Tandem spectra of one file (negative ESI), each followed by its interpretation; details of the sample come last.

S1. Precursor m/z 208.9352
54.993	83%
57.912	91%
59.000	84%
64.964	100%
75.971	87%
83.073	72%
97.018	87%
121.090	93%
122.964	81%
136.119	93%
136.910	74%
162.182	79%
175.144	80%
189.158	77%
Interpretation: Tentative composition C5H3Cl2N2OS-. A better scan would help confirm this. Some main peaks are unassigned, so the spectrum may be mixed. Elutes at 0.7 min. CE 30.

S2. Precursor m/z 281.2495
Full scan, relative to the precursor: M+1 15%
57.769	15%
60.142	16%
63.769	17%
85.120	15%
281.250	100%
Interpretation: Tentative composition C18H33O2-. A better scan would help confirm this. Elutes at 0.7 min. CE 30.

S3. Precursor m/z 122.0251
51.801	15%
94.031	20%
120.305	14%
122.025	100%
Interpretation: Ion formula C6H4NO2-; adduct and structure open. A better scan would help confirm this. Elutes at 0.7 min. CE 30.

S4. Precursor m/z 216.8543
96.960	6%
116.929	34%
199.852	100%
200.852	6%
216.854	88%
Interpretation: Likely inorganic or metal-containing ion. (p = 0.80). Elutes at 0.7 min. CE 30.

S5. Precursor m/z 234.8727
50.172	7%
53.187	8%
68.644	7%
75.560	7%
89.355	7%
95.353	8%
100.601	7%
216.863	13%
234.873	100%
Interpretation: Likely inorganic or metal-containing ion. A better scan would help confirm this. (p = 0.78). Elutes at 0.7 min. CE 30.

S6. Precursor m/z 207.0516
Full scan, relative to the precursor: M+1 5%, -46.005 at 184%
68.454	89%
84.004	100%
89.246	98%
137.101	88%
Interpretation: Ion formula C7H11O7-; adduct and structure open. A better scan would help confirm this. Some main peaks are unassigned, so the spectrum may be mixed. Elutes at 0.7 min. CE 30.

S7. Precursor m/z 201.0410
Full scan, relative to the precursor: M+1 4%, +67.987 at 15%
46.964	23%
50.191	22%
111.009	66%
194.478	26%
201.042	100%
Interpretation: Ion formula C8H9O6-; adduct and structure open. Elutes at 0.7 min. CE 30.

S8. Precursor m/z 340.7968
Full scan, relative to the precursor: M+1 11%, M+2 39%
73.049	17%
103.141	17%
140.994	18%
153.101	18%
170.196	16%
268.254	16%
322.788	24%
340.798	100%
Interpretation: Likely inorganic or metal-containing ion. A better scan would help confirm this. (p = 0.78). Elutes at 0.7 min. CE 30.

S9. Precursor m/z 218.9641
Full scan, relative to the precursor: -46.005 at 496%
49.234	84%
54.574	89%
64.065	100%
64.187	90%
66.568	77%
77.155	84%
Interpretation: Likely inorganic or metal-containing ion. A better scan would help confirm this. (p = 0.78). Elutes at 0.7 min. CE 30.

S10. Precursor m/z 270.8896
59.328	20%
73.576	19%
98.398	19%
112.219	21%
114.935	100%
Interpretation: Likely inorganic or metal-containing ion. A better scan would help confirm this. (p = 0.78). Elutes at 0.7 min. CE 30.

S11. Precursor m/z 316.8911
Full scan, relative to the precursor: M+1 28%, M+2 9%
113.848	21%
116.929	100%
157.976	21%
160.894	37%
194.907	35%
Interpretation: Likely inorganic or metal-containing ion. (p = 0.80). Elutes at 0.7 min. CE 30.

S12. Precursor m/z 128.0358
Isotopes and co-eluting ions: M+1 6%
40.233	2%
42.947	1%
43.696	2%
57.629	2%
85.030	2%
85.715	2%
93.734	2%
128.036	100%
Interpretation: Ion formula C5H6NO3-; adduct and structure open. Another ion of the same compound would help confirm this. Elutes at 0.7 min. CE 30.

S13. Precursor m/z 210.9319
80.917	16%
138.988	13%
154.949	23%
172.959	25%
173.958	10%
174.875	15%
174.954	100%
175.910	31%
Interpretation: Likely inorganic or metal-containing ion. (p = 0.80). Elutes at 0.7 min. CE 30.

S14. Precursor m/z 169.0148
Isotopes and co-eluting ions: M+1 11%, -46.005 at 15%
41.002	68%
125.025	71% = C6H5O3-
169.014	100% = precursor
Interpretation: Ion formula C7H5O5-; adduct and structure open. A better scan would help confirm this. (p = 0.98). Elutes at 0.9 min. CE 30.

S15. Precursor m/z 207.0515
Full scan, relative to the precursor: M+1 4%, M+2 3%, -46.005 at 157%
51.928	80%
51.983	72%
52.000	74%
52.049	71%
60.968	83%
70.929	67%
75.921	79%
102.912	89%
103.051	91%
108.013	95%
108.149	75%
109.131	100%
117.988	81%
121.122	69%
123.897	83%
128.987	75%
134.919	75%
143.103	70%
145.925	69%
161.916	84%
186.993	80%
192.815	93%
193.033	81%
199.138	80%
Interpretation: Tentative composition C7H11O7-. Some main peaks are unassigned, so the spectrum may be mixed. Elutes at 0.9 min. CE 30.

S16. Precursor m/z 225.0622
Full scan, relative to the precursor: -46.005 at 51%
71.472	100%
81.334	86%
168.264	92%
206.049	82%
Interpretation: Ion formula C7H13O8-; adduct and structure open. A better scan would help confirm this. Some main peaks are unassigned, so the spectrum may be mixed. Elutes at 0.9 min. CE 30.

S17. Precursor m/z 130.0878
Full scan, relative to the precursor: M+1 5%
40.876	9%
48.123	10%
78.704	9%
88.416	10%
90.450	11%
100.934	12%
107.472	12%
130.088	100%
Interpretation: Ion formula C6H12NO2-; adduct and structure open. A better scan would help confirm this. Elutes at 0.9 min. CE 30.

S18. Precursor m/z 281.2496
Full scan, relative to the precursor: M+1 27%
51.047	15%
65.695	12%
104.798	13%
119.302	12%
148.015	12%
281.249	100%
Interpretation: Ion formula C18H33O2-; adduct and structure open. A better scan would help confirm this. Elutes at 0.9 min. CE 30.

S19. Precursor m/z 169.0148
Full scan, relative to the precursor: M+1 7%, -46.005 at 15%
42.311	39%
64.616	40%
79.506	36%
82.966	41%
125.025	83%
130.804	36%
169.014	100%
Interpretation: Ion formula C7H5O5-; adduct and structure open. A better scan would help confirm this. Some main peaks are unassigned, so the spectrum may be mixed. Elutes at 0.9 min. CE 30.

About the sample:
Organism: Acinetobacter johnsonii
MS platform: Thermo Orbitrap Exploris 120
Study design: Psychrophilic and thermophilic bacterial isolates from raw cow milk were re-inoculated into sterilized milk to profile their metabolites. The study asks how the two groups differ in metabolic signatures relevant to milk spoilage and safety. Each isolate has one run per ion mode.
Sample: material: sterilized milk culture; method: negative ion mode; group: psychrophile; treatment: psychrophilic isolate inoculated, 6.5 C for 10 days; strain: isolate F22
Project: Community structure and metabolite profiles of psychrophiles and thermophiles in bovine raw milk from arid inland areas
